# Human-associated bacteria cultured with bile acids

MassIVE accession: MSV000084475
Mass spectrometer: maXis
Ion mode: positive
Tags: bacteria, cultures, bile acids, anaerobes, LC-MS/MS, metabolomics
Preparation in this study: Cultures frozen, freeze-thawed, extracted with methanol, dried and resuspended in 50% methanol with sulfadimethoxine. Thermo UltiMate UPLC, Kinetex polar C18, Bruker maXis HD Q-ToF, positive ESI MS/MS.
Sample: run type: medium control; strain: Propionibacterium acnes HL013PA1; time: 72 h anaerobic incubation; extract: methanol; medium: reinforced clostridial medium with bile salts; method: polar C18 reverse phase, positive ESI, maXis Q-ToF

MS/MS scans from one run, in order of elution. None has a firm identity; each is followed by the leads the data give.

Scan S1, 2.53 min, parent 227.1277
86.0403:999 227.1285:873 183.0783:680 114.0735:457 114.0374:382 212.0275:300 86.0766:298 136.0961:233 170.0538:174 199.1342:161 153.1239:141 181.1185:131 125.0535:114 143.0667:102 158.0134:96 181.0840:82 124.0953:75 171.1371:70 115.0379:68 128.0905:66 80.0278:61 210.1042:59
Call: Best ion formula, uncertain: C12H19O4+. The call may need more than this one scan. Some main peaks are unassigned, so the spectrum may be mixed.

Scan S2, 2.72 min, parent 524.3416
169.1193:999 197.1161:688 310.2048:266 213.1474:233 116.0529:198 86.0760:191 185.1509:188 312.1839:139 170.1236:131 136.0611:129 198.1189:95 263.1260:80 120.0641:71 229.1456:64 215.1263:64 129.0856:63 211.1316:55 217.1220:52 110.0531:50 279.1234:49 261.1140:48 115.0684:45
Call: Best ion formula, uncertain: C26H46N5O6+. A better scan would help confirm this. Some main peaks are unassigned, so the spectrum may be mixed.

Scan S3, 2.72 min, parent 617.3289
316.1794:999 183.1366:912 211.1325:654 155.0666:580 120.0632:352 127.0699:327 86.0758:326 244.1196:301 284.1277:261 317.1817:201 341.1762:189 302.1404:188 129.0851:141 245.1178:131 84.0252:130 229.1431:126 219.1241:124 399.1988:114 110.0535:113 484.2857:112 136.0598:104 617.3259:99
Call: Ion C30H45N6O8+, likely [M+H]+ of C30H44N6O8; structure open. A better scan would help confirm this. Confidence 0.72.
Candidates for C30H44N6O8 [M+H]+, with the chance of each: CCC(C)C(NC(=O)C1CCCN1C(=O)C(Cc1ccccc1)NC(=O)C1CCCN1C(=O)CN)C(=O)NC(CO)C(=O)O (in silico) 0.06; CC(C)CC(NC(=O)C1CCCN1C(=O)C(Cc1ccccc1)NC(=O)C1CCCN1C(=O)CN)C(=O)NC(CO)C(=O)O (in silico) 0.04; none of these 0.90
Annotated peaks: 617.3259 = C30H45N6O8+ precursor; 399.1988 = C16H27N6O6+; 316.1794 = C21H22N3+; 284.1277 = C17H18NO3+; 245.1178 = C15H17O3+; 244.1196 = C12H14N5O+; 229.1431 = C12H21O4+; 219.1241 = C11H15N4O+; 211.1325 = C12H19O3+; 136.0598 = C4H10NO4+

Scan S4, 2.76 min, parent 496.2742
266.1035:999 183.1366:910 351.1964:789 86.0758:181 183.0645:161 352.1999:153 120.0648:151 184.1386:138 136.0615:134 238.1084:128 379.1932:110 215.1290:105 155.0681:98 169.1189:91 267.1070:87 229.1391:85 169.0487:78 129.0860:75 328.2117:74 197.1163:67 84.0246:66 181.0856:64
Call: Best ion formula, uncertain: C23H38N5O7+. A better scan would help confirm this. Confidence 0.53.
Annotated peaks: 197.1163 = C11H17O3+; 183.0645 = C9H11O4+; 181.0856 = C10H13O3+; 169.0487 = C8H9O4+; 136.0615 = C5H6N5+; 120.0648 = C4H10NO3+

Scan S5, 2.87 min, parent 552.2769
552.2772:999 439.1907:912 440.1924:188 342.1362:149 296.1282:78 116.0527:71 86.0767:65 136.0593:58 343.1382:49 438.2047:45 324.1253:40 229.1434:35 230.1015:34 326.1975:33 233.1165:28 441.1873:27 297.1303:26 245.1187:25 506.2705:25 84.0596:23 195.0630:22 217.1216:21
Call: Best ion formula, uncertain: C27H39N5NaO6+. A better scan would help confirm this.

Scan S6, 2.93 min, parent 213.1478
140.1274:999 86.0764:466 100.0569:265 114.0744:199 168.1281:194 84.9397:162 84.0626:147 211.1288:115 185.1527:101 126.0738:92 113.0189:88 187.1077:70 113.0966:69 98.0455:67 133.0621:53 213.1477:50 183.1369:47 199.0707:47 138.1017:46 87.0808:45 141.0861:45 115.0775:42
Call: Losses from the precursor: CO to 185.1527. Small ions: 113.0966 C7H13O+.

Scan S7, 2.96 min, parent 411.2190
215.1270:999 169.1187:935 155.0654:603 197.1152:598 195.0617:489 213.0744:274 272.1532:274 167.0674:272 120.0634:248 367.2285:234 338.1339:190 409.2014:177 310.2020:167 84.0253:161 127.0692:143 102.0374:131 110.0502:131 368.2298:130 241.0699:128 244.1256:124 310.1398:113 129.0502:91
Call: Best ion formula, uncertain: C23H28FN4O2+. A better scan would help confirm this. Some main peaks are unassigned, so the spectrum may be mixed.

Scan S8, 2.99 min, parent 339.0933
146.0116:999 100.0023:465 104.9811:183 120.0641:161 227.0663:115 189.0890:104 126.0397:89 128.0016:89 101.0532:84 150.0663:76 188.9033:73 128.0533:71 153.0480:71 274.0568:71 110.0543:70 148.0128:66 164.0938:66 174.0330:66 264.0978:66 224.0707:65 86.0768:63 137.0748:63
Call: Small ions: 100.0023 C3H2NO3+. Ranked ion formulas (unconfirmed): C13H15N4O7+ 0.22.

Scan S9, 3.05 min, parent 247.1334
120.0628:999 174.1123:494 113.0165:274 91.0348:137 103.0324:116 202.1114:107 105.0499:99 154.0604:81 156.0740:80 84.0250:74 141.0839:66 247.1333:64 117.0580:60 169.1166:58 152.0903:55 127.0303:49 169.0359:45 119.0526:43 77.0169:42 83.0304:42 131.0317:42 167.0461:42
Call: Losses from the precursor: CH3NO to 202.1114.

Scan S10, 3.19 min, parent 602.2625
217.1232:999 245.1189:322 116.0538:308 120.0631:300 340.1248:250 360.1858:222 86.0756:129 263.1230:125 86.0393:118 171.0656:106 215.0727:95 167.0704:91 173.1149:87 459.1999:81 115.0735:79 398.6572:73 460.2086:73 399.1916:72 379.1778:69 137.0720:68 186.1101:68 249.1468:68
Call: Ion C29H40N5O7S+, likely [M+H]+ of C29H39N5O7S; structure open. A better scan would help confirm this. Confidence 0.83.
Candidates for C29H39N5O7S [M+H]+, with the chance of each: CSCCC(NC(=O)C1CCC(=O)N1)C(=O)N1CCCC1C(=O)NC(Cc1ccccc1)C(=O)N1CCCC1C(=O)O (in silico) 0.18; none of these 0.82
Annotated peaks: 340.1248 = C13H18N5O6+; 263.1230 = C10H19N2O6+; 217.1232 = C14H17O2+; 167.0704 = C9H11O3+; 116.0538 = C5H10NS+

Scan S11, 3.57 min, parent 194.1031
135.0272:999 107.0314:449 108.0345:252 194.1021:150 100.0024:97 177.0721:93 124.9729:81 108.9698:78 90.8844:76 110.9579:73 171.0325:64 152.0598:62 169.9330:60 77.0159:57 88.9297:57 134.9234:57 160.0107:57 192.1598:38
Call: Best ion formula, uncertain: C8H12N5O+. A better scan would help confirm this. Some main peaks are unassigned, so the spectrum may be mixed.

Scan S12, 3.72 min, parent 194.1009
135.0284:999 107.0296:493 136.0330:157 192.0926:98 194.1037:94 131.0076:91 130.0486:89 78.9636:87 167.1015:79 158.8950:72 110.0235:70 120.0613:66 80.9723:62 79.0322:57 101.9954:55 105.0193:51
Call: Losses from the precursor: C3H9N to 135.0284.

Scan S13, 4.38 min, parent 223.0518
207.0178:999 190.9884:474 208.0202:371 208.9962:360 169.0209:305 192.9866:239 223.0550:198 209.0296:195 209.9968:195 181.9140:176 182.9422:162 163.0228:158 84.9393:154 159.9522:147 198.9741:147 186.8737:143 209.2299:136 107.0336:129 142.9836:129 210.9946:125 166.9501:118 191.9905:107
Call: Losses from the precursor: 3 H2O to 169.0209.

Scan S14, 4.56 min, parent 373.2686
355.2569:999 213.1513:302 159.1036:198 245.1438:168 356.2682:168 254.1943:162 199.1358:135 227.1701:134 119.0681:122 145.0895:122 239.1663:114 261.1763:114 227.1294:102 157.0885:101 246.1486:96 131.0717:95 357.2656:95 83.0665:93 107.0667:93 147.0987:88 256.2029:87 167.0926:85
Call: Losses from the precursor: H2O to 355.2569.

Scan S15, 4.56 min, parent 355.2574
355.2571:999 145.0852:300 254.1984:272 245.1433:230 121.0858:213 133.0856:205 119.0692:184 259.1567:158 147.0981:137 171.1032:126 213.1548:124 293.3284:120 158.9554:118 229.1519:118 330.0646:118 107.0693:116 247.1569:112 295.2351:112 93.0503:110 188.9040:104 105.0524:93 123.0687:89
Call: Losses from the precursor: C2H4O2 to 295.2351. Small ions: 121.0858 C5H13O3+, 107.0693 C4H11O3+.

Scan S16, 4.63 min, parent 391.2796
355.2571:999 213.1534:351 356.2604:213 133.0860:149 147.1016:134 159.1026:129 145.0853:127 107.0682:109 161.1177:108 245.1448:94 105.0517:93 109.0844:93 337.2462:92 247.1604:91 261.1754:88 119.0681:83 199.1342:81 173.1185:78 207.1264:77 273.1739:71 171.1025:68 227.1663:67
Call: Losses from the precursor: 2 H2O to 355.2571. Small ions: 171.1025 C9H15O3+, 161.1177 C8H17O3+.

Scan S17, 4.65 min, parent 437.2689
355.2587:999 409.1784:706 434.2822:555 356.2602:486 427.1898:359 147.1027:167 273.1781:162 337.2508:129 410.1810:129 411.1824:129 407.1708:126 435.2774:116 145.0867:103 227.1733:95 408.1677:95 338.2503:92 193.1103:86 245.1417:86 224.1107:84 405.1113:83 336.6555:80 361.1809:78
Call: Small ions: 145.0867 C7H13O3+.

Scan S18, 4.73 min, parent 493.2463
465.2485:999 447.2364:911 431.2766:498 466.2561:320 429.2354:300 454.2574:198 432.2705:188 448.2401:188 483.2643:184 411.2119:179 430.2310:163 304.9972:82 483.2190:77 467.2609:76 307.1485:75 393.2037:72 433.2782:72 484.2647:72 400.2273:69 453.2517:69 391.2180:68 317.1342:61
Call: Best ion formula, uncertain: C27H33N4O5+. A better scan would help confirm this.

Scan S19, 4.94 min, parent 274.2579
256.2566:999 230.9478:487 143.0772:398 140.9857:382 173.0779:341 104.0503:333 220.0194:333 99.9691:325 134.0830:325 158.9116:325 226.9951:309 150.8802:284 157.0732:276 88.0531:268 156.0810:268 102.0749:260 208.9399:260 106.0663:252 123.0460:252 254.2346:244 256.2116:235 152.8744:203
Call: No annotation.

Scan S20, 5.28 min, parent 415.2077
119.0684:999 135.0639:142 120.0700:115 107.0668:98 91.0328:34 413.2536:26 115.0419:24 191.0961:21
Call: Best ion formula, uncertain: C22H32NaO6+. A better scan would help confirm this.

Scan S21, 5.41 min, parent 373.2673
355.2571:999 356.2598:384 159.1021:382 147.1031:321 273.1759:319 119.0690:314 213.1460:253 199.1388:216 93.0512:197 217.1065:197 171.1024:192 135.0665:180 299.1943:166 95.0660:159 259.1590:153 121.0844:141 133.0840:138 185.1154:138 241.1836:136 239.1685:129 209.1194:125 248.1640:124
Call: Best ion formula, uncertain: C19H37N2O5+. A better scan would help confirm this.

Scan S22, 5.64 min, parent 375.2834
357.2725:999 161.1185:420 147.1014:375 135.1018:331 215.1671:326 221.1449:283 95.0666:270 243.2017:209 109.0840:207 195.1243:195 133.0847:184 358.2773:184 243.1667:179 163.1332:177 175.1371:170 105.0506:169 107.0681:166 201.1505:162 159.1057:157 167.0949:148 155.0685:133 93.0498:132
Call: Losses from the precursor: H2O to 357.2725. Small ions: 163.1332 C8H19O3+, 135.1018 C6H15O3+.
